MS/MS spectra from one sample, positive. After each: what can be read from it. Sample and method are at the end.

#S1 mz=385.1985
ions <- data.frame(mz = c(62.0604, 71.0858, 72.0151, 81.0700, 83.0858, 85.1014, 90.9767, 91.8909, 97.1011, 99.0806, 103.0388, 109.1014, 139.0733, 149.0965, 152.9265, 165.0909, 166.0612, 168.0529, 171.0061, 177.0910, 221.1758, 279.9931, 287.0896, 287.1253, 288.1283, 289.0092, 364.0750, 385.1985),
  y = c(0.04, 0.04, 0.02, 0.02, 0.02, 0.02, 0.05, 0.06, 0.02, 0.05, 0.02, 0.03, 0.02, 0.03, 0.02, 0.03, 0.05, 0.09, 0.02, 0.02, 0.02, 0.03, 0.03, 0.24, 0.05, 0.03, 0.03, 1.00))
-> Ion formula probably C21H30NaO5+. RT 5.9 min.
Assigned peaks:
  m/z 71.0858 C5H11+
  m/z 81.0700 C6H9+
  m/z 83.0858 C6H11+
  m/z 85.1014 C6H13+
  m/z 97.1011 C7H13+
  m/z 99.0806 C6H11O+
  m/z 103.0388 C4H7O3+
  m/z 109.1014 C8H13+
  m/z 139.0733 C6H12NaO2+
  m/z 149.0965 C10H13O+
  m/z 165.0909 C10H13O2+
  m/z 177.0910 C11H13O2+
  m/z 221.1758 C11H25O4+
  m/z 287.0896 C14H16NaO5+ (loss of C7H14)
  m/z 287.1253 C15H20NaO4+ (loss of C6H10O)
  m/z 385.1985 C21H30NaO5+ precursor

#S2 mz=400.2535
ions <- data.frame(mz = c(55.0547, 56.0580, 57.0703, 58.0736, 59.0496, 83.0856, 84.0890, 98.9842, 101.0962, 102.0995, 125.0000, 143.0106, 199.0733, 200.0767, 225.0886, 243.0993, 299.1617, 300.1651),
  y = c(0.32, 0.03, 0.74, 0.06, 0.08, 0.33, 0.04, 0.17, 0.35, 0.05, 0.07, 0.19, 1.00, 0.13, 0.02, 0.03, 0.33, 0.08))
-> [M+H]+ of C18H39O7P; best candidate, uncertain: Tri(butoxyethyl)phosphate, CCCCOCCOP(=O)(OCCOCCCC)OCCOCCCC. What was isolated is the M+1 isotope of that ion. RT 5.6 min.

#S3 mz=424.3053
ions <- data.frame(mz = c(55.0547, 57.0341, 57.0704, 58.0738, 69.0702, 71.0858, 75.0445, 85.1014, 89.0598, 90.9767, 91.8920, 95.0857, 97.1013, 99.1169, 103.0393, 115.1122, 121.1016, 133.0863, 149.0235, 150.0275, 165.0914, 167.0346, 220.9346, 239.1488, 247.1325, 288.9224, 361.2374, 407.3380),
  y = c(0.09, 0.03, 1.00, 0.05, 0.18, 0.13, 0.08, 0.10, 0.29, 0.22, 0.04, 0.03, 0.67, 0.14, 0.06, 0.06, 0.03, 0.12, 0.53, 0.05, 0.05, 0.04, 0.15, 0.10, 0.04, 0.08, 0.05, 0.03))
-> Small ions: 133.0863 C6H13O3+, 115.1122 C7H15O+, 103.0393 C4H7O3+, 99.1169 C7H15+, 97.1013 C7H13+, 89.0598 C4H9O2+, 85.1014 C6H13+, 75.0445 C3H7O2+, 71.0858 C5H11+, 69.0702 C5H9+, 57.0704 C4H9+, 55.0547 C4H7+. Often a marker: 89.0598 (polyethylene glycol unit); isomers are possible. RT 5.8 min.

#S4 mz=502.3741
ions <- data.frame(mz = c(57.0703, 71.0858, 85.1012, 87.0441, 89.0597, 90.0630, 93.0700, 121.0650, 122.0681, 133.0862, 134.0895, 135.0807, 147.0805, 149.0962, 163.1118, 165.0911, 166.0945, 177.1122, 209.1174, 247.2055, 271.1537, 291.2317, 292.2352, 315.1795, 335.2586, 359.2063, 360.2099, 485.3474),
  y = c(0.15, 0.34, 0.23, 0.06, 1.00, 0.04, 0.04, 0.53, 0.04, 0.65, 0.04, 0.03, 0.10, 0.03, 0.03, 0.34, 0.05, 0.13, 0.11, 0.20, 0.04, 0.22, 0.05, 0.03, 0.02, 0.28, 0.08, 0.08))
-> [M+NH4]+ of C27H48O7; a weak lead is CCCCCCCCCc1ccc(OCCOCCOCCOCCOCCOCCO)cc1 or something close to it. Class: Benzene and substituted derivatives. RT 5.9 min.
Assigned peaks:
  m/z 57.0703 C4H9+
  m/z 71.0858 C5H11+
  m/z 85.1012 C6H13+
  m/z 87.0441 C4H7O2+
  m/z 93.0700 C7H9+
  m/z 121.0650 C8H9O+
  m/z 147.0805 C10H11O+
  m/z 165.0911 C10H13O2+
  m/z 209.1174 C12H17O3+
  m/z 247.2055 C17H27O+
  m/z 271.1537 C14H23O5+
  m/z 359.2063 C18H31O7+
  m/z 485.3474 C27H49O7+ (loss of NH3)
Chance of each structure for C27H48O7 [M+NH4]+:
  CCCCCCC(C)(C)c1ccc(OCCOCCOCCOCCOCCOCCO)cc1 (0.21)
  CCCCCCCCCc1ccc(OCCOCCOCCOCCOCCOCCO)cc1 (0.14)
  not listed (0.65)

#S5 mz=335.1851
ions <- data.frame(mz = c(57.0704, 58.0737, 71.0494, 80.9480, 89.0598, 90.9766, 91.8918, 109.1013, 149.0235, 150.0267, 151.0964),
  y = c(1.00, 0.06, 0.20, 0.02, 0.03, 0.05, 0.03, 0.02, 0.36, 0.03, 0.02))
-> Ion formula probably C19H27O5+. RT 5.6 min.
Assigned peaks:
  m/z 57.0704 C4H9+
  m/z 71.0494 C4H7O+
  m/z 149.0235 C8H5O3+

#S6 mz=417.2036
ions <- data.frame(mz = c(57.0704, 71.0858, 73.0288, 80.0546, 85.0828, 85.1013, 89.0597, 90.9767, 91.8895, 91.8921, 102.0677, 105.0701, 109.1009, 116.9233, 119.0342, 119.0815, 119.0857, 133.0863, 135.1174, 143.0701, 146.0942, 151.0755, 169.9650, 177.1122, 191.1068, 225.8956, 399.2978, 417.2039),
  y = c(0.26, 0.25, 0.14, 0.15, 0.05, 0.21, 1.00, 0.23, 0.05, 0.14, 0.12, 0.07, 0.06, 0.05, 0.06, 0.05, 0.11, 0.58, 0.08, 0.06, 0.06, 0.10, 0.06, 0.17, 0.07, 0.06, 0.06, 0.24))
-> C22H34KO5+; most likely C22H34O5 as [M+K]+. No structure assigned. Another ion of the same compound would help confirm this. RT 5.9 min.
Assigned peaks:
  m/z 57.0704 C4H9+
  m/z 71.0858 C5H11+
  m/z 73.0288 C3H5O2+
  m/z 85.1013 C6H13+
  m/z 105.0701 C8H9+
  m/z 109.1009 C8H13+
  m/z 119.0342 C4H7O4+
  m/z 119.0857 C9H11+
  m/z 135.1174 C10H15+
  m/z 143.0701 C7H11O3+
  m/z 151.0755 C9H11O2+
  m/z 191.1068 C12H15O2+
  m/z 417.2039 C22H34KO5+ precursor

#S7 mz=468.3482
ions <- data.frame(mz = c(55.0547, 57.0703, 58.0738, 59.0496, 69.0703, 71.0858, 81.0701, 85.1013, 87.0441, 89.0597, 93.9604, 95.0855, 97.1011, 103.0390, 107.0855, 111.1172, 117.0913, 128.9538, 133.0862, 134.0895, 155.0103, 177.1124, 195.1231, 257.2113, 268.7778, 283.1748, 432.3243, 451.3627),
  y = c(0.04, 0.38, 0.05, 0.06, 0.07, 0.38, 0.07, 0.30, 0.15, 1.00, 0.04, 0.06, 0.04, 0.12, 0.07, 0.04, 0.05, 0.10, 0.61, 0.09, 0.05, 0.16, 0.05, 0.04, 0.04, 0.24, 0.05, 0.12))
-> Small ions: 133.0862 C6H13O3+, 117.0913 C6H13O2+, 107.0855 C8H11+, 103.0390 C4H7O3+, 95.0855 C7H11+, 89.0597 C4H9O2+, 87.0441 C4H7O2+, 85.1013 C6H13+, 81.0701 C6H9+, 71.0858 C5H11+, 69.0703 C5H9+, 59.0496 C3H7O+, 57.0703 C4H9+. Often a marker: 133.0862 (polyethylene glycol unit), 89.0597 (polyethylene glycol unit); isomers are possible. RT 5.7 min.

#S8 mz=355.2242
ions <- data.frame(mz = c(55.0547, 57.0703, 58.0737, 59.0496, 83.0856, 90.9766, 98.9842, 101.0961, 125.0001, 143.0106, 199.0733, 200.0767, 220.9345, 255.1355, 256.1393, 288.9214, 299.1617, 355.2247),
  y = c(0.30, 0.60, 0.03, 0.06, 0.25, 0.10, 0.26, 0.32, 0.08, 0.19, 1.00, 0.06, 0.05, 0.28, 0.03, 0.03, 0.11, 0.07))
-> C16H36O6P+; most likely C16H35O6P as [M+H]+. No structure assigned. RT 5.5 min.
Assigned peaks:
  m/z 55.0547 C4H7+
  m/z 57.0703 C4H9+
  m/z 59.0496 C3H7O+
  m/z 83.0856 C6H11+
  m/z 98.9842 H4O4P+
  m/z 101.0961 C6H13O+
  m/z 125.0001 C2H6O4P+
  m/z 143.0106 C2H8O5P+
  m/z 199.0733 C6H16O5P+
  m/z 255.1355 C10H24O5P+
  m/z 299.1617 C12H28O6P+ (loss of C4H8)
  m/z 355.2247 C16H36O6P+ precursor
Chance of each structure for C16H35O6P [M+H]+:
  CCCCOCCOP(=O)(OCCCC)OCCOCCCC (in silico) (0.21)
  not listed (0.79)

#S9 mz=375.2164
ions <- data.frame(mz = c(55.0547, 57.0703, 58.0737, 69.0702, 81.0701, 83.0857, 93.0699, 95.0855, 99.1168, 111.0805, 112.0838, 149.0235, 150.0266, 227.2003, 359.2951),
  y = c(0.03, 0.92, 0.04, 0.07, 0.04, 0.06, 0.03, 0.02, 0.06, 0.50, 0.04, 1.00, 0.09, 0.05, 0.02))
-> C22H31O5+; most likely C22H30O5 as [M+H]+. No structure assigned. Class: Benzene and substituted derivatives. RT 5.8 min.
Assigned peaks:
  m/z 57.0703 C4H9+
  m/z 69.0702 C5H9+
  m/z 83.0857 C6H11+
  m/z 99.1168 C7H15+
  m/z 111.0805 C7H11O+
  m/z 149.0235 C8H5O3+
  m/z 227.2003 C14H27O2+

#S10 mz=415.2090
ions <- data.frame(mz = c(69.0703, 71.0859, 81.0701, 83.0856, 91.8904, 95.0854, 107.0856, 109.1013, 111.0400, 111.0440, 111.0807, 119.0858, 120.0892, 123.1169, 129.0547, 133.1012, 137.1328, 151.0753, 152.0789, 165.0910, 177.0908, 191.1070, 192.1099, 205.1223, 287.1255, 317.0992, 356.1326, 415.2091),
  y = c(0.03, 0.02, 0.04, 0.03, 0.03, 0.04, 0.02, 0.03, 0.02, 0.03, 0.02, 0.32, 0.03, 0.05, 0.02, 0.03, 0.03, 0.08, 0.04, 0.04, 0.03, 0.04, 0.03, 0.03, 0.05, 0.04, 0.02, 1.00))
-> Ion formula probably C22H32NaO6+. RT 5.7 min.
Assigned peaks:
  m/z 69.0703 C5H9+
  m/z 71.0859 C5H11+
  m/z 81.0701 C6H9+
  m/z 83.0856 C6H11+
  m/z 95.0854 C7H11+
  m/z 107.0856 C8H11+
  m/z 109.1013 C8H13+
  m/z 111.0440 C6H7O2+
  m/z 111.0807 C7H11O+
  m/z 119.0858 C9H11+
  m/z 123.1169 C9H15+
  m/z 129.0547 C6H9O3+
  m/z 133.1012 C10H13+
  m/z 137.1328 C10H17+
  m/z 151.0753 C9H11O2+
  m/z 165.0910 C10H13O2+
  m/z 177.0908 C11H13O2+
  m/z 191.1070 C12H15O2+
  m/z 205.1223 C13H17O2+
  m/z 287.1255 C15H20NaO4+
  m/z 317.0992 C15H18NaO6+ (loss of C7H14)
  m/z 415.2091 C22H32NaO6+ precursor

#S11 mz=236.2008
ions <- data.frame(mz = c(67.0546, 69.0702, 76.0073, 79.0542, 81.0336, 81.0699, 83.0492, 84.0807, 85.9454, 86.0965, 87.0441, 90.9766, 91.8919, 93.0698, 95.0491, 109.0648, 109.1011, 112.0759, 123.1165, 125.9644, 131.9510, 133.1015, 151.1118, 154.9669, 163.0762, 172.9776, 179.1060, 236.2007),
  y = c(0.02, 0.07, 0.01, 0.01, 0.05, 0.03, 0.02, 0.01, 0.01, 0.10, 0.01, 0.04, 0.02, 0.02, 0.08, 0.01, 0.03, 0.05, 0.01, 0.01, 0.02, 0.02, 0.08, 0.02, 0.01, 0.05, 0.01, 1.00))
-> Likely the lipid FA 10:2 amide of piperidine (C15H25NO, [M+H]+). RT 5.5 min.
Assigned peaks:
  m/z 67.0546 C5H7+
  m/z 69.0702 C5H9+
  m/z 79.0542 C6H7+
  m/z 81.0336 C5H5O+
  m/z 81.0699 C6H9+
  m/z 83.0492 C5H7O+
  m/z 84.0807 C5H10N+
  m/z 86.0965 C5H12N+
  m/z 93.0698 C7H9+
  m/z 95.0491 C6H7O+
  m/z 109.0648 C7H9O+
  m/z 109.1011 C8H13+
  m/z 112.0759 C6H10NO+
  m/z 123.1165 C9H15+
  m/z 133.1015 C10H13+
  m/z 151.1118 C10H15O+ (loss of C5H11N)
  m/z 236.2007 C15H26NO+ precursor

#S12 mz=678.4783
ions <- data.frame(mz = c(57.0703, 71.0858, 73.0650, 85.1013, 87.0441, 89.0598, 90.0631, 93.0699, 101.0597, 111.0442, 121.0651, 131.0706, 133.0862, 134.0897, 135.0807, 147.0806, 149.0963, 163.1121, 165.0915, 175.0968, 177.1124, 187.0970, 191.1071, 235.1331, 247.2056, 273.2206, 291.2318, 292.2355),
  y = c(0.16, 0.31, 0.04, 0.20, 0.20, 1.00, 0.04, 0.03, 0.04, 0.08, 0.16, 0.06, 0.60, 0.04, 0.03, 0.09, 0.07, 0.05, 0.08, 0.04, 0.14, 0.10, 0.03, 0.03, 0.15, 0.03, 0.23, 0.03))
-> [M+NH4]+ of C35H64O11; a weak lead is CCCCCCCCCc1ccc(OCCOCCOCCOCCOCCOCCOCCOCCOCCOCCO)cc1 or something close to it. RT 5.8 min.
Assigned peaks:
  m/z 57.0703 C4H9+
  m/z 71.0858 C5H11+
  m/z 85.1013 C6H13+
  m/z 87.0441 C4H7O2+
  m/z 89.0598 C4H9O2+
  m/z 111.0442 C6H7O2+
  m/z 121.0651 C8H9O+
  m/z 131.0706 C6H11O3+
  m/z 133.0862 C6H13O3+
  m/z 147.0806 C10H11O+
  m/z 149.0963 C10H13O+
  m/z 163.1121 C11H15O+
  m/z 165.0915 C10H13O2+
  m/z 177.1124 C8H17O4+
  m/z 187.0970 C9H15O4+
  m/z 247.2056 C17H27O+
  m/z 291.2318 C19H31O2+
Chance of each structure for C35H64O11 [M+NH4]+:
  CCCCCCCCCc1ccc(OCCOCCOCCOCCOCCOCCOCCOCCOCCOCCO)cc1 (0.17)
  CCCCCCC(C)(C)c1ccc(OCCOCCOCCOCCOCCOCCOCCOCCOCCOCCO)cc1 (0.14)
  CC(C)CC(C)CC(C)c1ccc(OCCOCCOCCOCCOCCOCCOCCOCCOCCOCCO)cc1 (0.06)
  not listed (0.63)

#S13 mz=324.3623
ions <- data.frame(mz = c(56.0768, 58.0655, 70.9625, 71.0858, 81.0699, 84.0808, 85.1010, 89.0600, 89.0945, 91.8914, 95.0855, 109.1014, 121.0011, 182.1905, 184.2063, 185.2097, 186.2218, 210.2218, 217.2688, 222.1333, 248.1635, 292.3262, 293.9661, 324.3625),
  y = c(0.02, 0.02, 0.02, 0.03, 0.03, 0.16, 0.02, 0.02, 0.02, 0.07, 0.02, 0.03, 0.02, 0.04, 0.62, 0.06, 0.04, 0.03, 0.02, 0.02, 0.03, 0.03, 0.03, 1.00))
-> C22H46N+; most likely C22H46N as [M]+. No structure assigned. RT 5.7 min.
Assigned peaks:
  m/z 71.0858 C5H11+
  m/z 81.0699 C6H9+
  m/z 84.0808 C5H10N+
  m/z 109.1014 C8H13+
  m/z 182.1905 C12H24N+
  m/z 184.2063 C12H26N+
  m/z 186.2218 C12H28N+
  m/z 210.2218 C14H28N+
  m/z 324.3625 C22H46N+ precursor
Chance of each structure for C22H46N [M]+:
  CCCCCCCCC=C[N+](C)(C)CCCCCCCCCC (in silico) (0.10)
  not listed (0.90)

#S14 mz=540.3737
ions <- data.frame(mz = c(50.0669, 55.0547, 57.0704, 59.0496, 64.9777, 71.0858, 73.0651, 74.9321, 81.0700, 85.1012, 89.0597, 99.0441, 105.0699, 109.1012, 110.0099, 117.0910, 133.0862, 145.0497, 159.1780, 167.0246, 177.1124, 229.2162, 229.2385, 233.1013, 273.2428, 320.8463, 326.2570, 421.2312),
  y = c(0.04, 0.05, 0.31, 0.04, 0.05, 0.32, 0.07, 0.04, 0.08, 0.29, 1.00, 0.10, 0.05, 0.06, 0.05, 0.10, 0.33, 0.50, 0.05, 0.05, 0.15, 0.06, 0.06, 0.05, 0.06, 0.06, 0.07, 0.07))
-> Small ions: 145.0497 C6H9O4+, 133.0862 C6H13O3+, 117.0910 C6H13O2+, 109.1012 C8H13+, 99.0441 C5H7O2+, 89.0597 C4H9O2+, 85.1012 C6H13+, 81.0700 C6H9+, 73.0651 C4H9O+, 71.0858 C5H11+, 57.0704 C4H9+. Often a marker: 133.0862 (polyethylene glycol unit), 89.0597 (polyethylene glycol unit); isomers are possible. RT 5.6 min.

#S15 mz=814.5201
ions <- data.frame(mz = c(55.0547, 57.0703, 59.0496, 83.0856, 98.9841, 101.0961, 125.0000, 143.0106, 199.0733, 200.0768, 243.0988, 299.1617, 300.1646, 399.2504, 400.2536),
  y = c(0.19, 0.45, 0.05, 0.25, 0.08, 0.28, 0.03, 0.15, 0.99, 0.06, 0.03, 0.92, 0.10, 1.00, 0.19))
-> [2M+NH4]+ of C18H39O7P; best candidate, uncertain: Tri(butoxyethyl)phosphate, CCCCOCCOP(=O)(OCCOCCCC)OCCOCCCC. Another ion of the same compound would help confirm this. RT 5.6 min.
Assigned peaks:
  m/z 55.0547 C4H7+
  m/z 57.0703 C4H9+
  m/z 59.0496 C3H7O+
  m/z 83.0856 C6H11+
  m/z 98.9841 H4O4P+
  m/z 101.0961 C6H13O+
  m/z 143.0106 C2H8O5P+
  m/z 199.0733 C6H16O5P+
  m/z 299.1617 C12H28O6P+
  m/z 399.2504 C18H40O7P+

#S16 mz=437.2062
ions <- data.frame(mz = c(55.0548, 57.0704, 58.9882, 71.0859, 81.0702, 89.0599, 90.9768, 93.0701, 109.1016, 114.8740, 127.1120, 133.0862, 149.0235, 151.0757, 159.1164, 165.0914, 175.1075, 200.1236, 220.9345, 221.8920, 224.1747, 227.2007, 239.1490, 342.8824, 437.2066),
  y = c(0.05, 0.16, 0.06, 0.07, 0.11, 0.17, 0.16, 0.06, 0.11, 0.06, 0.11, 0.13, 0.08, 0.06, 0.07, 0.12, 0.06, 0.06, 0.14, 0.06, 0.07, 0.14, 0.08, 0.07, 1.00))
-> [M+K]+ of C18H39O7P; a weak lead is Tri(butoxyethyl)phosphate, CCCCOCCOP(=O)(OCCOCCCC)OCCOCCCC or something close to it. Another ion of the same compound would help confirm this. RT 5.6 min.
Assigned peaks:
  m/z 55.0548 C4H7+
  m/z 57.0704 C4H9+
  m/z 71.0859 C5H11+
  m/z 81.0702 C6H9+
  m/z 89.0599 C4H9O2+
  m/z 93.0701 C7H9+
  m/z 109.1016 C8H13+
  m/z 127.1120 C8H15O+
  m/z 133.0862 C6H13O3+
  m/z 151.0757 C9H11O2+
  m/z 159.1164 C12H15+
  m/z 165.0914 C10H13O2+
  m/z 227.2007 C14H27O2+
  m/z 437.2066 C18H39KO7P+ precursor

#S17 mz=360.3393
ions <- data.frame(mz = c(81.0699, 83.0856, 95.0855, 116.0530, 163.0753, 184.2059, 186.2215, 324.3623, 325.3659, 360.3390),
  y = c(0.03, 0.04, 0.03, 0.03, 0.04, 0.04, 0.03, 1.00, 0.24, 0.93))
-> Losses from the precursor: HCl to 324.3623. Formula candidates: C22H47ClN+ (score 0.13, explains 53%). RT 5.6 min.

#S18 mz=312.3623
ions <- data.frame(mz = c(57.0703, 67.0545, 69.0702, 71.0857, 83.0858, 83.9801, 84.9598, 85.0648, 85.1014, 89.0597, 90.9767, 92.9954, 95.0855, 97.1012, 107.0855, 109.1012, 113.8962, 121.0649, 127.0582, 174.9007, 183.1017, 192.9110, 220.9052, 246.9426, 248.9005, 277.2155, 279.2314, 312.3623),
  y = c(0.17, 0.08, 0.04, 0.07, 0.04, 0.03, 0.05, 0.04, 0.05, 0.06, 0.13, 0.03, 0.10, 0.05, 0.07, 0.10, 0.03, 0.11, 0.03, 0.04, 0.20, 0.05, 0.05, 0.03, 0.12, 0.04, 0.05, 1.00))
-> Small ions: 109.1012 C8H13+, 107.0855 C8H11+, 97.1012 C7H13+, 95.0855 C7H11+, 89.0597 C4H9O2+, 85.1014 C6H13+, 85.0648 C5H9O+, 83.0858 C6H11+, 71.0857 C5H11+, 69.0702 C5H9+, 67.0545 C5H7+, 57.0703 C4H9+. Often a marker: 89.0597 (polyethylene glycol unit); isomers are possible. RT 5.5 min.

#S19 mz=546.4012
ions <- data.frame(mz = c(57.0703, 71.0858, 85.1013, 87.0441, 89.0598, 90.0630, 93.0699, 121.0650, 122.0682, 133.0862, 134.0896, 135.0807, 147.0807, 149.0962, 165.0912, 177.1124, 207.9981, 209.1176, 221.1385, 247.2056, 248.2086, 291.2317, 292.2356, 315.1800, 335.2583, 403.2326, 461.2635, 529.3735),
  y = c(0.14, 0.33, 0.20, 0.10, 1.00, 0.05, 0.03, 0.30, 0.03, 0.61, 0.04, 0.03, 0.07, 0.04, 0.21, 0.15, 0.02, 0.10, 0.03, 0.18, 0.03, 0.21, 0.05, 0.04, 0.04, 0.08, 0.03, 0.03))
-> [M+NH4]+ of C29H52O8; a weak lead is CCCCCCCCCc1ccc(OCCOCCOCCOCCOCCOCCOCCO)cc1 or something close to it. Class: Benzene and substituted derivatives. RT 5.9 min.
Assigned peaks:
  m/z 57.0703 C4H9+
  m/z 71.0858 C5H11+
  m/z 85.1013 C6H13+
  m/z 87.0441 C4H7O2+
  m/z 121.0650 C8H9O+
  m/z 147.0807 C10H11O+
  m/z 149.0962 C10H13O+
  m/z 165.0912 C10H13O2+
  m/z 209.1176 C12H17O3+
  m/z 247.2056 C17H27O+
  m/z 291.2317 C19H31O2+
  m/z 403.2326 C20H35O8+
Chance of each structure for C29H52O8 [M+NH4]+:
  CCCCCCCCCc1ccc(OCCOCCOCCOCCOCCOCCOCCO)cc1 (0.22)
  CCCCCCC(C)(C)c1ccc(OCCOCCOCCOCCOCCOCCOCCO)cc1 (0.18)
  not listed (0.60)

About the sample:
Sample origin: Homo sapiens
Instrument: Q Exactive
Study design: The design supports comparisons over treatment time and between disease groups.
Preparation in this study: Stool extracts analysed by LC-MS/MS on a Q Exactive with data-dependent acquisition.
Sample metadata: material: feces; time: week 6; clinical group: inflammatory bowel disease
Dataset: Untargeted Metabolomics Samples UCSD
Keywords: untargeted metabolomics, LCMS
Repository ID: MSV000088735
